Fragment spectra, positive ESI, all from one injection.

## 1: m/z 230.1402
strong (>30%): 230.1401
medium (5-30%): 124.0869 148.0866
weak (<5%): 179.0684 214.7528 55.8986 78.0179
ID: Composition C12H16N5+; not identified further. A better scan would help confirm this. Confidence 0.98. Retention 7.7 min.
Peak formulas, by exact mass: 124.0869 C6H10N3+; 148.0866 C8H10N3+ (loss of C4H6N2); 230.1401 C12H16N5+ precursor

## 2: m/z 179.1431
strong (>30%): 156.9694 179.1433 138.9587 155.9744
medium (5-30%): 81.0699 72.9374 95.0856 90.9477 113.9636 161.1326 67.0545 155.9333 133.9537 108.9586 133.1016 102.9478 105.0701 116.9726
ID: Likely formula C12H18O ([M+H]+, ion C12H19O+). Some main peaks are unassigned, so the spectrum may be mixed. Retention 7.9 min.

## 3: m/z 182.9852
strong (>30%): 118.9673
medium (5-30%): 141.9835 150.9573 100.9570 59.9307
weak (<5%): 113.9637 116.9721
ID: Reads as inorganic or metal-containing ion. Confidence 0.80. Retention 7.6 min.

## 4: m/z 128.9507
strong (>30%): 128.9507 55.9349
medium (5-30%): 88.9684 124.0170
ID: Reads as inorganic or metal-containing ion. A better scan would help confirm this. Confidence 0.78. Retention 3.4 min.

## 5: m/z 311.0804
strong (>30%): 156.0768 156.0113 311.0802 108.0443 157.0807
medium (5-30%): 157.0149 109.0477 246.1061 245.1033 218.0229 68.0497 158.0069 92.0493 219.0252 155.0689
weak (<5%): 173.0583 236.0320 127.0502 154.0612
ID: [M+H]+ of C12H14N4O4S, probably Sulfadimethoxine, COc1cc(NS(=O)(=O)c2ccc(N)cc2)nc(OC)n1. Confidence 0.79. Retention 3.7 min.
Possible structures for C12H14N4O4S [M+H]+ (probability): Sulfadimethoxine, COc1cc(NS(=O)(=O)c2ccc(N)cc2)nc(OC)n1 0.79; sulphamoprine, COc1cc(OC)nc(NS(=O)(=O)c2ccc(N)cc2)n1 0.09; Sulfadoxine, COc1ncnc(NS(=O)(=O)c2ccc(N)cc2)c1OC 0.05; not listed 0.07
Peak formulas, by exact mass: 68.0497 C4H6N+; 92.0493 C6H6N+ (*c1ccc(N)cc1); 108.0443 C6H6NO+; 156.0113 C6H6NO2S+ (*S(=O)(=O)c1ccc(N)cc1); 156.0768 C6H10N3O2+ (*Nc1cc(OC)nc(OC)n1); 218.0229 C6H8N3O4S+ (*S(=O)(=O)Nc1cc(OC)nc(OC)n1); 245.1033 C12H13N4O2+ (loss of H2O2S); 311.0802 C12H15N4O4S+ precursor

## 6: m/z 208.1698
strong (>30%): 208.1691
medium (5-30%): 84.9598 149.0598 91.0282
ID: Tentative composition C13H22NO+. This ion alone may not settle the call. Retention 4.2 min.

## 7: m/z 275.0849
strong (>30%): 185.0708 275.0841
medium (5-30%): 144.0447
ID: Tentative formulas, best first: C14H15N2O2S+ (71% of fragment height). The first would be C14H14N2O2S as [M+H]+. Assuming C14H15N2O2S+: main product ions: 185.0708 C11H9N2O+, 144.0447 C9H6NO+. Retention 4.5 min.

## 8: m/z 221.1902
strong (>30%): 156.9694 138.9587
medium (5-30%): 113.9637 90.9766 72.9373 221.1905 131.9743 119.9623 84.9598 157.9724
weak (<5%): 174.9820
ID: Reads as inorganic or metal-containing ion. Confidence 0.80. Retention 5.9 min.

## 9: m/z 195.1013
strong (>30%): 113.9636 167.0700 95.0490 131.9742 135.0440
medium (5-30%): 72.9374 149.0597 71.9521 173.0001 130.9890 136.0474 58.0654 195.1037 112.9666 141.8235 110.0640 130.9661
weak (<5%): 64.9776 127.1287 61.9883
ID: Likely formula C11H14O3 ([M+H]+, ion C11H15O3+). Confidence 0.80. Retention 5.6 min.
Possible structures for C11H14O3 [M+H]+ (probability): Ethyl 4-ethoxybenzoate, CCOC(=O)c1ccc(OCC)cc1 0.44; not listed 0.56
Peak formulas, by exact mass: 95.0490 C6H7O+; 135.0440 C8H7O2+ (loss of C3H8O); 149.0597 C9H9O2+ (loss of C2H6O); 167.0700 C9H11O3+ (loss of C2H4); 195.1037 C11H15O3+ precursor

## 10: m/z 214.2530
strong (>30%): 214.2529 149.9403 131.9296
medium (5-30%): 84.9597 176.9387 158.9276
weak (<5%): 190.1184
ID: Tentative composition C14H32N+. A better scan would help confirm this. Some main peaks are unassigned, so the spectrum may be mixed. Retention 5.4 min.

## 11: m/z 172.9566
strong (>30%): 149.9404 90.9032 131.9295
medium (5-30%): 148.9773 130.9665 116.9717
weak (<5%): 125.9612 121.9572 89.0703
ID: Reads as inorganic or metal-containing ion. Confidence 0.80. Retention 7.6 min.

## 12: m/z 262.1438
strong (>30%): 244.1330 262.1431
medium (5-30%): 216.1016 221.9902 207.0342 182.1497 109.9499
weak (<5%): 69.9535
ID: Likely formula C15H19NO3 ([M+H]+, ion C15H20NO3+). Confidence 0.70. Retention 5.8 min.
Possible structures for C15H19NO3 [M+H]+ (probability): CCN(CC)c1ccc2c(C)c(CO)c(=O)oc2c1 0.40; CCN(CC)c1ccc2cc(C(C)O)c(=O)oc2c1 (in silico) 0.04; not listed 0.56
Peak formulas, by exact mass: 216.1016 C13H14NO2+ (loss of C2H6O); 244.1330 C15H18NO2+ (loss of H2O); 262.1431 C15H20NO3+ precursor

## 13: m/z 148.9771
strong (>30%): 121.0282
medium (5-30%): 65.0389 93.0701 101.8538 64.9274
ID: No confident match or formula. Retention 6.7 min.

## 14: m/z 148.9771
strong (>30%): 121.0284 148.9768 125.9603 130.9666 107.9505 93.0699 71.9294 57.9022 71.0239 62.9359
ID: Reads as inorganic or metal-containing ion. Confidence 0.80. Retention 2.9 min.

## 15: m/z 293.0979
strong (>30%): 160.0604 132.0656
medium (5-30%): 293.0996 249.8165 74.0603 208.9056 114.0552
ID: Likely EDTA, O=C(O)CN(CCN(CC(=O)O)CC(=O)O)CC(=O)O or a close isomer (C10H16N2O8, [M+H]+). Confidence 0.84. Retention 3.3 min.
Possible structures for C10H16N2O8 [M+H]+ (probability): EDTA, O=C(O)CN(CCN(CC(=O)O)CC(=O)O)CC(=O)O 0.47; not listed 0.53
Peak formulas, by exact mass: 74.0603 C3H8NO+; 114.0552 C5H8NO2+; 132.0656 C5H10NO3+; 160.0604 C6H10NO4+; 293.0996 C10H17N2O8+ precursor

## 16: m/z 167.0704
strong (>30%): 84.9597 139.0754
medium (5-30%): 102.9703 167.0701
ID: Tentative composition C9H11O3+. Some main peaks are unassigned, so the spectrum may be mixed. Retention 2.8 min.

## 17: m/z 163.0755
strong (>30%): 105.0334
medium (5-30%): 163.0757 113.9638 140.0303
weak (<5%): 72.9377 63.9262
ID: Likely formula C10H10O2 ([M+H]+, ion C10H11O2+). Confidence 0.89. Retention 4.3 min.
Possible structures for C10H10O2 [M+H]+ (probability): 1-hexa-1,3,5-triynoxybutan-2-ol, C#CC#CC#COCC(O)CC 0.22; Allyl benzoate, C=CCOC(=O)c1ccccc1 0.14; Benzoylacetone, CC(=O)CC(=O)c1ccccc1 0.12; not listed 0.52
Peak formulas, by exact mass: 105.0334 C7H5O+ (loss of C3H6O); 163.0757 C10H11O2+ precursor

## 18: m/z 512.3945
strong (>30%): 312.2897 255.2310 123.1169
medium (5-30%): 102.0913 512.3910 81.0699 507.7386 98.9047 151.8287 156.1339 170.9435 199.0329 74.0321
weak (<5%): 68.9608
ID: Likely formula C29H53NO6 ([M+H]+, ion C29H54NO6+). Confidence 0.75. Retention 6.6 min.
Possible structures for C29H53NO6 [M+H]+ (probability): CCCCCCCCCCCCCC(=O)OCCN1C(C)(C)CC(OC(=O)CCC(=O)O)CC1(C)C (in silico) 0.17; not listed 0.83
Peak formulas, by exact mass: 81.0699 C6H9+; 102.0913 C5H12NO+; 123.1169 C9H15+; 255.2310 C16H31O2+; 312.2897 C19H38NO2+; 512.3910 C29H54NO6+ precursor

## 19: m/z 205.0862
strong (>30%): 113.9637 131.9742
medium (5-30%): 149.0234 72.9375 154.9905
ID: Tentative composition C12H13O3+. This spectrum alone may not be enough to confirm it. Some main peaks are unassigned, so the spectrum may be mixed. Retention 6.8 min.

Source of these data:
Species: Mus musculus
Mass spectrometer: Q Exactive
Method: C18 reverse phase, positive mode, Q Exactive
Latitude and longitude as deposited: 40.10 N, 107.25 W
Setting: normal light:dark cycle
Strain: C57BL/6N
Social defeat: yes
Treatment: vehicle (borate-buffered saline)
Material: blood plasma
Time: day 64
Title: ONR Primary - plasma
